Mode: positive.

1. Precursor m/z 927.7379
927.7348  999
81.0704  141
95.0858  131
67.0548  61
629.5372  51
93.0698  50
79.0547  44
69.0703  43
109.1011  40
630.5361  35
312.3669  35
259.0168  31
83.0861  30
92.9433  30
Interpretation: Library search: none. Formula: undetermined. Small ions: 109.1011 C8H13+, 95.0858 C7H11+, 93.0698 C7H9+, 83.0861 C6H11+, 81.0704 C6H9+, 79.0547 C6H7+, 69.0703 C5H9+, 67.0548 C5H7+. Retention time: 944 s.

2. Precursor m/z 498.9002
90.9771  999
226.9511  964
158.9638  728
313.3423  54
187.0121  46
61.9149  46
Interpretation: Probably not a sample metabolite as such: salt cluster ion, C7H3O10F6Na6+. Confidence 0.96. Retention time: 953 s.

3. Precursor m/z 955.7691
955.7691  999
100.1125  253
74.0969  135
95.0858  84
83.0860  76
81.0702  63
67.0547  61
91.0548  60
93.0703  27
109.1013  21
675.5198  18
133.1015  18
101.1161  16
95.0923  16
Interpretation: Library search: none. Formula: undetermined. Small ions: 133.1015 C10H13+, 109.1013 C8H13+, 100.1125 C6H14N+, 95.0858 C7H11+, 93.0703 C7H9+, 91.0548 C7H7+, 83.0860 C6H11+, 81.0702 C6H9+, 74.0969 C4H12N+, 67.0547 C5H7+. Often a marker: 91.0548 (benzyl or tropylium); isomers are possible. Retention time: 953 s.

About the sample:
Organism: Homo sapiens
Acquired on: Q-Exactive HF
Study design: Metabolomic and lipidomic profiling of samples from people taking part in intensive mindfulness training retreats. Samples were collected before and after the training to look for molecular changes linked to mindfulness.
Treatment: before mindfulness training (control)
Time: before training
Project: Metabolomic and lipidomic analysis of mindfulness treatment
Tags: Metabolomics, lipidomics, LC-MS, mindfulness meditation
